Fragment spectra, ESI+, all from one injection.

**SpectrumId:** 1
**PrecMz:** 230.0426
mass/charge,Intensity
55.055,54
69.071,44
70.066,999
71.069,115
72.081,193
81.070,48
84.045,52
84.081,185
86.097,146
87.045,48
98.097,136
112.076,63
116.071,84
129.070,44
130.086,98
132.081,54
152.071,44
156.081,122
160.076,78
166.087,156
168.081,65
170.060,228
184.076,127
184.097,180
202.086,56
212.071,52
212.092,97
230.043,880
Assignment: The ion is C10H9NNaO4+. Another ion of the same compound would help confirm this. Retention 150 s. CE 40.

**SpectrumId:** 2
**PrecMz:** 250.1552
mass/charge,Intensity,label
55.055,13,C4H7+
56.050,12,C3H6N+
70.066,37,C4H8N+
72.082,28,C4H10N+
79.055,12,C6H7+
80.050,77,C5H6N+
82.066,39,C5H8N+
84.081,65,C5H10N+
86.097,23,C5H12N+
91.055,46,C7H7+
94.029,67,C5H4NO+
94.066,13,C6H8N+
99.092,159,C5H11N2+
105.070,12,C8H9+
106.066,20,C7H8N+
108.081,111,C7H10N+
120.081,19,C8H10N+
122.096,12,C8H12N+
124.040,127,C6H6NO2+
134.060,38,C8H8NO+
135.092,14,C8H11N2+
152.071,64,C8H10NO2+ (C5H10N2 lost)
162.091,24,C10H12NO+ (C3H8N2O lost)
174.092,14,C11H12NO+ (C2H8N2O lost)
202.123,13,
204.139,13,
206.166,38,C12H20N3+ (CO2 lost)
250.156,999,precursor
Assignment: Tentative composition C13H20N3O2+. Confidence 0.69. Retention 155 s. CE 40.

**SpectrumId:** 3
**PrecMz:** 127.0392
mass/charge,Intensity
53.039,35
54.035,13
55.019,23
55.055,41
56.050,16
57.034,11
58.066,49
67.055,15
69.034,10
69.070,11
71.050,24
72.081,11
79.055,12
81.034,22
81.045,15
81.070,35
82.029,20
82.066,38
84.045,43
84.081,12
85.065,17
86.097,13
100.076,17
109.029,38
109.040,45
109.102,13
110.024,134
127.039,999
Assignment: Tentative composition C6H7O3+. May be an in-source fragment. The spectrum may be mixed. Retention 157 s. CE 40.

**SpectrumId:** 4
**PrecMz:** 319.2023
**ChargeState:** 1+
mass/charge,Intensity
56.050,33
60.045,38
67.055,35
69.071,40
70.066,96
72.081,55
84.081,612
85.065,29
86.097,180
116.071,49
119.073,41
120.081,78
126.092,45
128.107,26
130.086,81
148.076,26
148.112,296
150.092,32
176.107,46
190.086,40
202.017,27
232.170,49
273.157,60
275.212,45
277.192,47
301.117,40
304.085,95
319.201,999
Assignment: Fragments with one fitting formula: 148.112 C10H14N+, 120.081 C8H10N+, 116.071 C5H10NO2+, 86.097 C5H12N+, 84.081 C5H10N+, 72.081 C4H10N+, 70.066 C4H8N+, 69.071 C5H9+, 67.055 C5H7+, 60.045 C2H6NO+, 56.050 C3H6N+. Commonly read as 86.097 (leucine or isoleucine immonium), 84.081 (lysine or pipecolate immonium), 70.066 (proline immonium), though other structures fit. Formula candidates: C18H27N2O3+ (87% of fragment height). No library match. Retention 159 s. CE 40.

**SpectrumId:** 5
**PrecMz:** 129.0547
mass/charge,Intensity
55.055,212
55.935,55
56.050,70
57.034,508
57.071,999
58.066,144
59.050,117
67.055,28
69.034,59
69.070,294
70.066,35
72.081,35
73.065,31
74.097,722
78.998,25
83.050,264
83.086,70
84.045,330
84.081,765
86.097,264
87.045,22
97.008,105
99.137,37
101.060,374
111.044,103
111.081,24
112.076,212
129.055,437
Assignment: Neutral losses: H2O to 111.044, CO to 101.060, CH2O2 to 83.050, C2H2O3 to 55.055. Fragments with one fitting formula: 101.060 C5H9O2+, 84.045 C4H6NO+, 83.050 C5H7O+, 69.070 C5H9+, 69.034 C4H5O+, 59.050 C3H7O+, 57.071 C4H9+, 57.034 C3H5O+, 56.050 C3H6N+, 55.055 C4H7+. Commonly read as 84.045 (glutamate or glutamine fragment), though other structures fit. Formula: undetermined. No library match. Retention 153 s. CE 40.

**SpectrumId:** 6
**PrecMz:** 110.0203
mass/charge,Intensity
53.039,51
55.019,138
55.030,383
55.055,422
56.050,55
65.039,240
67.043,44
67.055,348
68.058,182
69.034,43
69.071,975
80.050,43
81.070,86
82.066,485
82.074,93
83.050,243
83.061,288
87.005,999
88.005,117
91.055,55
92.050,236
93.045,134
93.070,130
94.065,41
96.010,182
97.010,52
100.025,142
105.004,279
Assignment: Fragments with one fitting formula: 65.039 C5H5+, 55.019 C3H3O+. Formula: undetermined. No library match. Retention 149 s. CE 40.

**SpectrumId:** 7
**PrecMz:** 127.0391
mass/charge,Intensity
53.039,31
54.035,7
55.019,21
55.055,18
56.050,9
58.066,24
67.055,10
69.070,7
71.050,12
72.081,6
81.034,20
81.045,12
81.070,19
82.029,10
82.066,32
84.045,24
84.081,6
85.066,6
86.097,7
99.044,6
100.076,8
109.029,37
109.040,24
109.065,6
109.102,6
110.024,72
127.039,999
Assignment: The ion is C6H7O3+. Retention 150 s. CE 40.

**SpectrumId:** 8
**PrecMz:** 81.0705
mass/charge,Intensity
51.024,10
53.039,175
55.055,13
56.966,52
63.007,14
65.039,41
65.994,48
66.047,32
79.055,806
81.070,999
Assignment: The ion is C6H9+. Retention 152 s. CE 40.

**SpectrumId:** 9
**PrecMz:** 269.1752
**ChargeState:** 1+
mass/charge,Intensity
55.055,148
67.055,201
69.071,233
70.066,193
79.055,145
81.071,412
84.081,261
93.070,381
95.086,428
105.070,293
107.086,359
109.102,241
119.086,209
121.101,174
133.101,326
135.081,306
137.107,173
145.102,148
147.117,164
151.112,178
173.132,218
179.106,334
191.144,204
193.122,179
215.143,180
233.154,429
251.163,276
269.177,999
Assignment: Neutral losses: 2 H2O to 233.154, 3 H2O to 215.143. Fragments with one fitting formula: 147.117 C11H15+, 137.107 C8H13N2+, 133.101 C10H13+, 121.101 C9H13+, 119.086 C9H11+, 109.102 C8H13+, 107.086 C8H11+, 105.070 C8H9+, 95.086 C7H11+, 93.070 C7H9+, 84.081 C5H10N+, 81.071 C6H9+, 79.055 C6H7+, 70.066 C4H8N+, 69.071 C5H9+, 67.055 C5H7+, 55.055 C4H7+. Commonly read as 84.081 (lysine or pipecolate immonium), 70.066 (proline immonium), though other structures fit. Formula: undetermined. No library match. Retention 159 s. CE 40.

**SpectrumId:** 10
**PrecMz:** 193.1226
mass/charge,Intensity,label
55.055,28,
58.066,38,
67.055,55,C5H7+
69.071,31,
79.055,62,C6H7+
81.070,54,C6H9+
83.050,31,
84.081,27,
91.055,293,C7H7+
93.058,88,
93.070,73,C7H9+
95.049,27,
105.070,259,C8H9+ (C4H8O2 lost)
106.074,28,
107.049,29,
107.086,31,
119.086,73,C9H11+ (C3H6O2 lost)
131.086,101,C10H11+ (C2H6O2 lost)
133.066,44,C9H9O+ (C3H8O lost)
133.102,999,C10H13+ (C2H4O2 lost)
134.105,49,
135.044,107,C8H7O2+ (C4H10 lost)
147.117,98,C11H15+ (CH2O2 lost)
149.096,40,C10H13O+ (C2H4O lost)
150.128,661,
175.076,35,
175.112,117,C12H15O+ (H2O lost)
193.123,178,precursor
Assignment: Tentatively Jasmonic acid, CCC=CCC1C(=O)CCC1CC(=O)O or a related isomer (C12H18O3, [M+H-H2O]+). Confidence 0.58. Retention 160 s. CE 40.
Ranked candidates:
  0.35 Jasmonic acid, CCC=CCC1C(=O)CCC1CC(=O)O as [M+H-H2O]+
  0.08 3a,4,5,5a,6,7,8,9b-octahydro-3H-benzo[g][1]benzofuran-2-one, O=C1CC2CCC3CCCC=C3C2O1 as [M+H]+
  0.57 not listed

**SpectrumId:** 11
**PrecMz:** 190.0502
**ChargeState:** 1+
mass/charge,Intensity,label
92.050,15,
116.050,91,C8H6N+ (C2H2O3 lost)
128.050,43,C9H6N+ (CH2O3 lost)
134.060,84,C8H8NO+ (C2O2 lost)
144.045,89,C9H6NO+ (CH2O2 lost)
148.040,41,C8H6NO2+ (C2H2O lost)
162.055,999,C9H8NO2+ (CO lost)
163.059,56,
172.039,13,
190.050,532,precursor
Assignment: Likely Kynurenic acid, O=C(O)c1cc(=O)c2ccccc2[nH]1 (C10H7NO3, [M+H]+). Confidence 0.79. Retention 157 s. CE 40.
Ranked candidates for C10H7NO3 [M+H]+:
  0.79 Kynurenic acid, O=C(O)c1cc(=O)c2ccccc2[nH]1
  0.05 8-hydroxy-2-quinolinecarboxylic acid, O=C(O)c1ccc2cccc(O)c2n1
  0.16 not listed

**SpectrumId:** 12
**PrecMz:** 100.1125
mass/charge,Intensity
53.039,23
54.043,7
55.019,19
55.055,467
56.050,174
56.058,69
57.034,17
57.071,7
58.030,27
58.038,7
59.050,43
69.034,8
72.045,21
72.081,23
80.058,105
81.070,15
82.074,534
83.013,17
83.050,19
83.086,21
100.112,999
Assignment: Tentative composition C6H14N+. May be an in-source fragment. The spectrum may be mixed. Retention 160 s. CE 40.

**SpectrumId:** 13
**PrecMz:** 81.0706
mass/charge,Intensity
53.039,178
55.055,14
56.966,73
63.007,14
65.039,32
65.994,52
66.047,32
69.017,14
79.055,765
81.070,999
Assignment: Neutral losses: C2H4 to 53.039. Fragments with one fitting formula: 79.055 C6H7+, 53.039 C4H5+. Formula: undetermined. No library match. Retention 158 s. CE 40.

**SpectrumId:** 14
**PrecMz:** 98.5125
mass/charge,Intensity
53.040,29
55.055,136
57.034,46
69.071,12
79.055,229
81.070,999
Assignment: Formula: undetermined. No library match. The spectrum may be mixed. Retention 148 s. CE 40.

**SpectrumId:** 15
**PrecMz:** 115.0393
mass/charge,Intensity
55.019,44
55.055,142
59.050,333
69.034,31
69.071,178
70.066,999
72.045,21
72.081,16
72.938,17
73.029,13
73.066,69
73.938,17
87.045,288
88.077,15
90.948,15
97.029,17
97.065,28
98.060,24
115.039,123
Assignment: Fragments with one fitting formula: 87.045 C4H7O2+, 59.050 C3H7O+, 55.055 C4H7+. Formula: undetermined. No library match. The spectrum may be mixed. Retention 159 s. CE 40.

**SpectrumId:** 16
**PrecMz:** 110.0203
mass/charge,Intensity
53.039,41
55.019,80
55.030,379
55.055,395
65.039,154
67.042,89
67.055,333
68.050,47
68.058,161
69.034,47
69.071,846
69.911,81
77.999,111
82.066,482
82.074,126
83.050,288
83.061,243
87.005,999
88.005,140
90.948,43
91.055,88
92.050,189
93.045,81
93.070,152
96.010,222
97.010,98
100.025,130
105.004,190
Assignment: Fragments with one fitting formula: 65.039 C5H5+, 55.019 C3H3O+. Formula: undetermined. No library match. Retention 156 s. CE 40.

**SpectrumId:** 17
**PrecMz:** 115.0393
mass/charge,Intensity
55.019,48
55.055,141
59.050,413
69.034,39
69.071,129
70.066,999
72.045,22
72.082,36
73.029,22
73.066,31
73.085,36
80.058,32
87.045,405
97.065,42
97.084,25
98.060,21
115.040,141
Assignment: Neutral losses: CO to 87.045. Fragments with one fitting formula: 87.045 C4H7O2+, 59.050 C3H7O+, 55.055 C4H7+. Formula: undetermined. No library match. Retention 147 s. CE 40.

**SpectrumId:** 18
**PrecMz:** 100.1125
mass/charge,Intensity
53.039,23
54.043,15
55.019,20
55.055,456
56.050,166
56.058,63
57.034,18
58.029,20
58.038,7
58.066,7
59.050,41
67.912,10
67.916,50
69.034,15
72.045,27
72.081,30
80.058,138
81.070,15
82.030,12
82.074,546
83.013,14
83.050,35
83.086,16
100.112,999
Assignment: Tentative composition C6H14N+. This spectrum alone may not be enough to confirm it. The spectrum may be mixed. Retention 152 s. CE 40.

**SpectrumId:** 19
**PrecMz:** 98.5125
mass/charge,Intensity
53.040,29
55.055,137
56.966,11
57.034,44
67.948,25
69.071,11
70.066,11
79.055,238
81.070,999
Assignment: Formula: undetermined. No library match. The spectrum may be mixed. Retention 155 s. CE 40.

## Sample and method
Organism or sample type: Mus musculus
Acquired on: ABI Sciex 5600 TripleTOF
Material: Feces
Treatment: ovariectomy plus saline injection
Sample: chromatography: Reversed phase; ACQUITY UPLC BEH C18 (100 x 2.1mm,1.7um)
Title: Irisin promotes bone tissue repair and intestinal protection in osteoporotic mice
